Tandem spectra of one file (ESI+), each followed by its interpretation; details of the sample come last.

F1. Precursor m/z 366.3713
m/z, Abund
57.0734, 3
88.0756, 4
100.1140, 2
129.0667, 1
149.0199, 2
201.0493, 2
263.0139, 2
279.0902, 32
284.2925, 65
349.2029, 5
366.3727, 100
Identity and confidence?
Best ion formula, uncertain: C24H48NO+. RT 316 s.

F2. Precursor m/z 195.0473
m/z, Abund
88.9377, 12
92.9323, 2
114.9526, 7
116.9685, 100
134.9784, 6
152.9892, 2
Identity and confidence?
Likely inorganic or metal-containing ion. RT 309 s.

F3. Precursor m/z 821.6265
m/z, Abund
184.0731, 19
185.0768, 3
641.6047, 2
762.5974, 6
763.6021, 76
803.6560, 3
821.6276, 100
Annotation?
Tentatively the lipid PC O-40:6 (C48H86NO7P, [M+H]+). What was isolated is the M+1 isotope of that ion. RT 445 s.

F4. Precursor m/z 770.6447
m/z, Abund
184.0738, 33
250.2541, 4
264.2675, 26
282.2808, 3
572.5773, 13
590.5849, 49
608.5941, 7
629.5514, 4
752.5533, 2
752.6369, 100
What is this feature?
Losses from the precursor: H2O to 752.6369, C6H12O6 to 590.5849. RT 464 s.

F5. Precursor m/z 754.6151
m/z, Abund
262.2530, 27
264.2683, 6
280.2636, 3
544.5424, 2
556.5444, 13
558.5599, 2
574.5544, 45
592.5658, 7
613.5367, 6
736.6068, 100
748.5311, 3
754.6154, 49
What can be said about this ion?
Tentatively the lipid HexCer 38:2;O2 (C44H83NO8, [M+H]+). RT 416 s.
Peak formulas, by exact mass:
- 262.2530 = C18H32N+
- 264.2683 = C18H34N+
- 556.5444 = C38H70NO+ loss of C6H14O7
- 574.5544 = C38H72NO2+ loss of C6H12O6
- 592.5658 = C38H74NO3+ loss of C6H10O5
- 736.6068 = C44H82NO7+ loss of H2O
- 754.6154 = precursor

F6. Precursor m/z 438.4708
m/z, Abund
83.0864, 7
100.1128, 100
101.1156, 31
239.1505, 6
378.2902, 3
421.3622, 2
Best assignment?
Fragments with one fitting formula: 100.1128 C6H14N+, 83.0864 C6H11+. RT 279 s.

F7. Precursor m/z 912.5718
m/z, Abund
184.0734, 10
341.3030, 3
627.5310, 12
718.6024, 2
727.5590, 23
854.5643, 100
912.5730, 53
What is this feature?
The ion is C52H83NO10P+. RT 351 s.

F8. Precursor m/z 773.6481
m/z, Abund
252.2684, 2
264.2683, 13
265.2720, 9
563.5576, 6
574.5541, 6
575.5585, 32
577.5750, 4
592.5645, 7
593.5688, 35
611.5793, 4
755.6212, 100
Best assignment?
Likely the lipid SM 39:1;O2 (C44H89N2O6P, [M+H]+). RT 436 s.
Peak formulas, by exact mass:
- 264.2683 = C18H34N+
- 563.5576 = C41H71+
- 574.5541 = C38H72NO2+ loss of C6H18NO4P
- 575.5585 = C42H71+ loss of C2H19N2O6P
- 577.5750 = C42H73+ loss of C2H17N2O6P
- 592.5645 = C38H74NO3+ loss of C6H16NO3P
- 593.5688 = C42H73O+ loss of C2H17N2O5P

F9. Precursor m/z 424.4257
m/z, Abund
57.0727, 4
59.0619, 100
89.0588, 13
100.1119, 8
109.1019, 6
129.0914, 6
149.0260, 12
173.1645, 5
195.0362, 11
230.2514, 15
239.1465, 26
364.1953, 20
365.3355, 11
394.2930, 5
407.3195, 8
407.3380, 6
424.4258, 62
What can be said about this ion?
Fragments with one fitting formula: 129.0914 C7H13O2+, 109.1019 C8H13+, 100.1119 C6H14N+. RT 314 s.

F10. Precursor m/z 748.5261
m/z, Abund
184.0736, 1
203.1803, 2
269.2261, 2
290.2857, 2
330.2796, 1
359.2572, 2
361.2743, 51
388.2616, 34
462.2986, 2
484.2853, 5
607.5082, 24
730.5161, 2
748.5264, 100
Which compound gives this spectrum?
Tentatively the lipid PE O-38:7 (C43H74NO7P, [M+H]+). RT 387 s.
Peak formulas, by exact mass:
- 203.1803 = C15H23+
- 361.2743 = C23H37O3+
- 388.2616 = C20H39NO4P+
- 484.2853 = C25H43NO6P+
- 730.5161 = C43H73NO6P+ loss of H2O
- 748.5264 = precursor

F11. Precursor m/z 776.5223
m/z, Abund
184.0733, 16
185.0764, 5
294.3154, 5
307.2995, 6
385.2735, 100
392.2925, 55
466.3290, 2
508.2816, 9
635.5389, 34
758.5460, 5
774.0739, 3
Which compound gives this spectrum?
Best ion formula, uncertain: C44H75NO8P+. The call may need more than this one scan. RT 437 s.
Peak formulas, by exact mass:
- 184.0733 = C5H15NO4P+
- 294.3154 = C20H40N+
- 307.2995 = C21H39O+
- 392.2925 = C20H43NO4P+
- 508.2816 = C27H43NO6P+
- 635.5389 = C43H71O3+ loss of CH4NO5P

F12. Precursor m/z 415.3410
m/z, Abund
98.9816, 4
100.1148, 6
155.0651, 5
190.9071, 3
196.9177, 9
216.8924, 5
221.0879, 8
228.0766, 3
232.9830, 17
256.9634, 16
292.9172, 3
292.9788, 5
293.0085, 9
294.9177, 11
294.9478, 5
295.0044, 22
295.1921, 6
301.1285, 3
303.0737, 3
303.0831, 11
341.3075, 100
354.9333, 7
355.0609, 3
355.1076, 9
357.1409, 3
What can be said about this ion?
Likely formula C24H46O5 ([M+H]+, ion C24H47O5+). A better scan would help confirm this. RT 271 s.
Peak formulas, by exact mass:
- 341.3075 = C21H41O3+ loss of C3H6O2

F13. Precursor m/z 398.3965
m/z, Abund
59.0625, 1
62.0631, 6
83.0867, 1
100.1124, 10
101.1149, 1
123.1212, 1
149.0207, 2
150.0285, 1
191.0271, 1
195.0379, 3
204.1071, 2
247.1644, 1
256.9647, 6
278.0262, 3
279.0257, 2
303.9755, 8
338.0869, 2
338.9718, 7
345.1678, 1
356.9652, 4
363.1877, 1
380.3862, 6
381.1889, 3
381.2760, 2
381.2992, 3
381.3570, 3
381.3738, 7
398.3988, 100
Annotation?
Best ion formula, uncertain: C25H52NO2+. A better scan would help confirm this. RT 344 s.

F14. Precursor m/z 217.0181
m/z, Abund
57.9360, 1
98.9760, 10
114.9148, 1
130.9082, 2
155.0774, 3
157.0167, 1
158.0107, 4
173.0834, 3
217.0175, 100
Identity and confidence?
Reads as iron adduct ion (FeC10H11NO+). RT 311 s.

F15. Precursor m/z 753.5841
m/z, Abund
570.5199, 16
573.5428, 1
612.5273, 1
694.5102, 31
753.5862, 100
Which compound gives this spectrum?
The ion is C41H83N2NaO6P+. RT 405 s.

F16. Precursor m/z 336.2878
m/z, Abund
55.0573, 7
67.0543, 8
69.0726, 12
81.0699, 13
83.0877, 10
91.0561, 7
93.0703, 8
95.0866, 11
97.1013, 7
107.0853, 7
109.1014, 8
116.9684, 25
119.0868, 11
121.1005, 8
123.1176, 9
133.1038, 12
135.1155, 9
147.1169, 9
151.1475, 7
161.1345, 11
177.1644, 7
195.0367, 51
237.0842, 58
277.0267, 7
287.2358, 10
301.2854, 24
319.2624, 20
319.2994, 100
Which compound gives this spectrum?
Best ion formula, uncertain: C21H38NO2+. The call may need more than this one scan. RT 249 s.

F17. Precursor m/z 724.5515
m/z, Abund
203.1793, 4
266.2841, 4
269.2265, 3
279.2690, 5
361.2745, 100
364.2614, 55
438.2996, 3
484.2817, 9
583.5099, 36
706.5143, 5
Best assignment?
Ranked ion formulas (unconfirmed): C45H74NO6+ (93% of fragment height). RT 408 s.

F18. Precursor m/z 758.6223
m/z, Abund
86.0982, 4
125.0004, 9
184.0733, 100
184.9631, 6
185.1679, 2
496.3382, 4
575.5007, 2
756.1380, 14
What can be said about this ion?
Likely the lipid SM 38:2;O2 (C43H85N2O6P, [M+H]+). What was isolated is the M+1 isotope of that ion. RT 388 s.

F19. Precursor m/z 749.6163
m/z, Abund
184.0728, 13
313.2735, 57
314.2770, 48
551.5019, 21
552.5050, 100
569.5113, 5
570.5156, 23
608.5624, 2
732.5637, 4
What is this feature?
Tentatively the lipid PC O-33:1 (C41H82NO7P, [M+NH4]+). RT 426 s.
Peak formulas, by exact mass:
- 184.0728 = C5H15NO4P+
- 313.2735 = C19H37O3+
- 551.5019 = C35H67O4+ loss of C6H19N2O3P

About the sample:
Species: Mus musculus
Sample: genotype: wild type; treatment: high-fat diet (54% kcal lard); time: 36 weeks of age; method: QTOF positive mode; strain: BL6 (C57BL/6J); material: sciatic nerve
Study: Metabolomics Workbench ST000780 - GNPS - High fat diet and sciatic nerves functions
